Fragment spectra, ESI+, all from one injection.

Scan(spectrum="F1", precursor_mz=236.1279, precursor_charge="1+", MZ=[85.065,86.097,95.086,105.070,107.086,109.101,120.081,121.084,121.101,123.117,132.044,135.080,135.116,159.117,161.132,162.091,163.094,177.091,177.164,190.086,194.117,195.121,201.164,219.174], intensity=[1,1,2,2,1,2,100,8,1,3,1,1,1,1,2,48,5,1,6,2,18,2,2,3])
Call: [M+H]+ of C13H17NO3, probably ethyl 2-acetamido-3-phenylpropanoate, CCOC(=O)C(Cc1ccccc1)NC(C)=O. Likely class: Carboxylic acids and derivatives. RT = 3.5 min.
Candidates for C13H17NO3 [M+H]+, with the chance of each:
ethyl 2-acetamido-3-phenylpropanoate, CCOC(=O)C(Cc1ccccc1)NC(C)=O 0.80
something else 0.20
Annotated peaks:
194.117 = C11H16NO2+ loss of C2H2O
162.091 = C10H12NO+ loss of C3H6O2
120.081 = C8H10N+ phenylalanine immonium

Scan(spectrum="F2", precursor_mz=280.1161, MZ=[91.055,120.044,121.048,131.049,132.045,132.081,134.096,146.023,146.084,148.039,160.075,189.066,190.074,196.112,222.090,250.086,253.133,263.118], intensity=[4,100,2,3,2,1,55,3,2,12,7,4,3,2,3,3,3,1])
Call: [M+H]+ of C17H14N2O2; a weak lead is 3-benzylidene-4-methyl-1H-1,4-benzodiazepine-2,5-dione, CN1C(=O)c2ccccc2NC(=O)C1=Cc1ccccc1 or something close to it. Likely class: Benzodiazepines. What was isolated is the M+1 isotope of that ion. RT = 3.7 min

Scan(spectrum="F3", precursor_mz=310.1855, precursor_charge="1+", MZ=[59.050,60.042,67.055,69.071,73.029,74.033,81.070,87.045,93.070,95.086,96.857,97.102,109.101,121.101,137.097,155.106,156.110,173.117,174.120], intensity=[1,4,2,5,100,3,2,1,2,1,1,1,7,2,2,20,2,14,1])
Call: Best ion formula, uncertain: C13H28NO7+. This spectrum alone may not be enough to confirm it. RT = 3.1 min.
Annotated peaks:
173.117 = C9H17O3+
155.106 = C9H15O2+
109.101 = C8H13+
73.029 = C3H5O2+
69.071 = C5H9+

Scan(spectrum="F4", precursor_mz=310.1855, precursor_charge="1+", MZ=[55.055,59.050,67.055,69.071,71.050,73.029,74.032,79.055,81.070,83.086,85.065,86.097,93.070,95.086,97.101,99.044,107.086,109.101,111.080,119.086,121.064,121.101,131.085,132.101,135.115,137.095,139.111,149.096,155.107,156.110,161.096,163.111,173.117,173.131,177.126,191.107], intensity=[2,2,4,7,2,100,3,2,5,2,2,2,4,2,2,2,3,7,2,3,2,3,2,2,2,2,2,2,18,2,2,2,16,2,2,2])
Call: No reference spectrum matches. No confident formula. By mass alone: 155.107 C9H15O2+, 109.101 C8H13+. RT = 3.1 min

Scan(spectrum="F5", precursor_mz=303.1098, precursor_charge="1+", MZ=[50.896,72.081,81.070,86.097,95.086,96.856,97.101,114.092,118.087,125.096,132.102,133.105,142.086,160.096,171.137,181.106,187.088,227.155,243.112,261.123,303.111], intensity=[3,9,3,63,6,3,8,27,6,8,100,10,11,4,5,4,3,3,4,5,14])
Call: Composition C17H16N2NaO2+; not identified further. This ion alone may not settle the call. RT = 3.7 min

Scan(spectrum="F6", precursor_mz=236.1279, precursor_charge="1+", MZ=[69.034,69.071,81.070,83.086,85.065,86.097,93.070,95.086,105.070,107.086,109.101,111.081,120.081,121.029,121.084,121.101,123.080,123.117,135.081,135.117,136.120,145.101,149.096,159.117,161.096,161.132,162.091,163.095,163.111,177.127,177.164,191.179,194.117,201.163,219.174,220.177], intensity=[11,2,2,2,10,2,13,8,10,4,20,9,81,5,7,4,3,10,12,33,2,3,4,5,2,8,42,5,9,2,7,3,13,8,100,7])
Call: Composition C13H18NO3+; not identified further. RT = 3.6 min.
Annotated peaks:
194.117 = C11H16NO2+ loss of C2H2O
163.111 = C11H15O+ loss of C2H3NO2
162.091 = C10H12NO+ loss of C3H6O2
161.132 = C12H17+ loss of CHNO3
159.117 = C12H15+ loss of CH3NO3
149.096 = C10H13O+ loss of C3H5NO2
135.081 = C9H11O+
123.117 = C9H15+
121.029 = C7H5O2+
120.081 = C8H10N+
111.081 = C7H11O+
109.101 = C8H13+
105.070 = C8H9+
95.086 = C7H11+
93.070 = C7H9+
85.065 = C5H9O+
69.034 = C4H5O+

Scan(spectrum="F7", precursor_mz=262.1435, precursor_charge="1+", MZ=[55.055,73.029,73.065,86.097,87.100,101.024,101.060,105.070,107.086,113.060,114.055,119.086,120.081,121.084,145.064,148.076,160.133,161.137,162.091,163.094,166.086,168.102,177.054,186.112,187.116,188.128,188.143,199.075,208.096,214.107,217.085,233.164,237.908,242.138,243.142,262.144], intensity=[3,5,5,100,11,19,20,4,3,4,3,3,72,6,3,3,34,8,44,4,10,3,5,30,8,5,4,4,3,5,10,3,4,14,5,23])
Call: Ion C15H20NO3+, likely [M+H]+ of C15H19NO3; structure open. RT = 3.2 min.
Annotated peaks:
262.144 = C15H20NO3+ precursor
199.075 = C13H11O2+ loss of C2H9NO
186.112 = C9H16NO3+ loss of C6H4
177.054 = C10H9O3+ loss of C5H11N
166.086 = C9H12NO2+ loss of C6H8O
162.091 = C10H12NO+
120.081 = C8H10N+
101.060 = C5H9O2+
101.024 = C4H5O3+
86.097 = C5H12N+
73.065 = C4H9O+
73.029 = C3H5O2+

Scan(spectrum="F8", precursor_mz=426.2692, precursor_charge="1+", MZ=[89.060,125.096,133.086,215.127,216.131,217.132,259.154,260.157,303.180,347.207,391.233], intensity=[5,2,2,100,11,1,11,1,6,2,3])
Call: Ion C19H40NO9+, likely [M+NH4]+ of C19H36O9; structure open. RT = 3.3 min.
Candidates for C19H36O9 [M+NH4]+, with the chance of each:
O=C(O)CCCCCCCC(=O)OCCOCCOCCOCCOCCO (in silico) 0.16
something else 0.84
Annotated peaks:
215.127 = C11H19O4+
89.060 = C4H9O2+

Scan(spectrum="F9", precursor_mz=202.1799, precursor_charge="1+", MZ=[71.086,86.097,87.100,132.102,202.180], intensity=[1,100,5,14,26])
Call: Ion C11H24NO2+, likely [M+H]+ of C11H23NO2; structure open. RT = 3.1 min.
Annotated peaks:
202.180 = C11H24NO2+ precursor
132.102 = C6H14NO2+ loss of C5H10
86.097 = C5H12N+

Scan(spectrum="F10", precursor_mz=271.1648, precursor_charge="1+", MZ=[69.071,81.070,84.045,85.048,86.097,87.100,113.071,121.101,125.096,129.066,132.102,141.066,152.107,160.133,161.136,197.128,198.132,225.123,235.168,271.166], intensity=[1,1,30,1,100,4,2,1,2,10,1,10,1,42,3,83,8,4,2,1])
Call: Ion C13H23N2O4+, likely [M+H]+ of C13H22N2O4; structure open. RT = 3.1 min.
Candidates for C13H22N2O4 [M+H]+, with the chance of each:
CCOC(=O)C(NC(=O)C1CCC(=O)N1)C(C)CC (in silico) 0.21
something else 0.79
Annotated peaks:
271.166 = C13H23N2O4+ precursor
197.128 = C10H17N2O2+ loss of C3H6O2
160.133 = C8H18NO2+
141.066 = C6H9N2O2+
129.066 = C5H9N2O2+
86.097 = C5H12N+
84.045 = C4H6NO+

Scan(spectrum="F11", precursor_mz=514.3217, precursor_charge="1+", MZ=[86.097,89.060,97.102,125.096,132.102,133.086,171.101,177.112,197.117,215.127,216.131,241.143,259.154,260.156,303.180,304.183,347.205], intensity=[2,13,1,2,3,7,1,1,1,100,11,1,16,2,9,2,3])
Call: Ion C23H48NO11+, likely [M+NH4]+ of C23H44O11; structure open. RT = 3.4 min.
Candidates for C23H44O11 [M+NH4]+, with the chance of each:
O=C(O)CCCCCCCC(=O)OCCOCCOCCOCCOCCOCCOCCO (in silico) 0.15
O=C(CCCCCCCC(=O)OCCOCCOCCOCCO)OCCOCCOCCO (in silico) 0.07
something else 0.78
Annotated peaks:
259.154 = C13H23O5+
215.127 = C11H19O4+
133.086 = C6H13O3+
89.060 = C4H9O2+

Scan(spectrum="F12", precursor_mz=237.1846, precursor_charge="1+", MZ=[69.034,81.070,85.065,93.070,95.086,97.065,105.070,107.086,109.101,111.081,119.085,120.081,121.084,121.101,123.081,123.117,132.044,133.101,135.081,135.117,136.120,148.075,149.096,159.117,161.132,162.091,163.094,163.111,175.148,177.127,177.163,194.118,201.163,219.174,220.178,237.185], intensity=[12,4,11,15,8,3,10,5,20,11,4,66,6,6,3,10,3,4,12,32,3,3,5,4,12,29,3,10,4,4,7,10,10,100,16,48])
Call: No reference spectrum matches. No confident formula. Losses from the precursor: H2O to 219.174, 2 H2O to 201.163. By mass alone: 161.132 C12H17+, 149.096 C10H13O+, 135.081 C9H11O+, 123.117 C9H15+, 111.081 C7H11O+, 109.101 C8H13+, 107.086 C8H11+, 105.070 C8H9+, 95.086 C7H11+, 93.070 C7H9+, 85.065 C5H9O+. RT = 3.6 min

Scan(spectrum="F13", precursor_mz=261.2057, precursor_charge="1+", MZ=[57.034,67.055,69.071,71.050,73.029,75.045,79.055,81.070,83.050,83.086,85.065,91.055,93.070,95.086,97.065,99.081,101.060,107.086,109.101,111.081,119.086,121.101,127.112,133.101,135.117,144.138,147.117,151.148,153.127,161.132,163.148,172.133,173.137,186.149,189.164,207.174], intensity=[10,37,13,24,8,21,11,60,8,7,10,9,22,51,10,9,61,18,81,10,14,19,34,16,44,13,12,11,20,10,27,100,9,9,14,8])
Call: Ion C14H29O4+, likely [M+H]+ of C14H28O4; structure open. RT = 3.5 min.
Annotated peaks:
207.174 = C14H23O+ loss of 3 H2O
189.164 = C14H21+ loss of H8O4
163.148 = C12H19+ loss of C2H10O4
161.132 = C12H17+
151.148 = C11H19+
147.117 = C11H15+
133.101 = C10H13+
127.112 = C8H15O+
119.086 = C9H11+
111.081 = C7H11O+
109.101 = C8H13+
107.086 = C8H11+
101.060 = C5H9O2+
99.081 = C6H11O+
97.065 = C6H9O+
95.086 = C7H11+
93.070 = C7H9+
91.055 = C7H7+
85.065 = C5H9O+
83.086 = C6H11+
83.050 = C5H7O+
81.070 = C6H9+
79.055 = C6H7+
75.045 = C3H7O2+
73.029 = C3H5O2+
71.050 = C4H7O+
69.071 = C5H9+
67.055 = C5H7+
57.034 = C3H5O+

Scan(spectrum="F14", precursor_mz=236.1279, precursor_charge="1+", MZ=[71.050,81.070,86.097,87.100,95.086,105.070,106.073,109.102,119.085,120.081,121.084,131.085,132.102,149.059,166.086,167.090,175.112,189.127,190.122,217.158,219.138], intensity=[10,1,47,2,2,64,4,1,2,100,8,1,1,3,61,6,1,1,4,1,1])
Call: Likely Phe-C4:0, CCCC(=O)NC(Cc1ccccc1)C(=O)O or a close isomer (C13H17NO3, [M+H]+). RT = 3.2 min.
Candidates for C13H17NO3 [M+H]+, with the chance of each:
Phe-C4:0, CCCC(=O)NC(Cc1ccccc1)C(=O)O 0.47
something else 0.53
Annotated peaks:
190.122 = C12H16NO+ loss of CH2O2
166.086 = C9H12NO2+ loss of C4H6O
120.081 = C8H10N+
105.070 = C8H9+
86.097 = C5H12N+
71.050 = C4H7O+

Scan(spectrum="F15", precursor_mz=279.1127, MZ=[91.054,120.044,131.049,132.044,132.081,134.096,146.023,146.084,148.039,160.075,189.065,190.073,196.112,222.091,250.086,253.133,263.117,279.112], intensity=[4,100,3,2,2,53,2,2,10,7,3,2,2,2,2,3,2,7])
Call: Tentatively 3-benzylidene-4-methyl-1H-1,4-benzodiazepine-2,5-dione, CN1C(=O)c2ccccc2NC(=O)C1=Cc1ccccc1 (C17H14N2O2, [M+H]+). RT = 3.6 min.
Candidates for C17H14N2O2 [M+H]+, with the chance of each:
3-benzylidene-4-methyl-1H-1,4-benzodiazepine-2,5-dione, CN1C(=O)c2ccccc2NC(=O)C1=Cc1ccccc1 0.54
something else 0.46
Annotated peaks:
279.112 = C17H15N2O2+ precursor
160.075 = C10H10NO+
148.039 = C8H6NO2+
120.044 = C7H6NO+
91.054 = C7H7+

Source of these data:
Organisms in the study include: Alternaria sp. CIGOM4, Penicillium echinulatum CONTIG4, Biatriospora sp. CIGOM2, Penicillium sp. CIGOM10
Acquired on: Q Exactive Plus
Sample: material: fungal solid rice culture extract; extract: methanol-chloroform 1:1, defatted with hexane
Project: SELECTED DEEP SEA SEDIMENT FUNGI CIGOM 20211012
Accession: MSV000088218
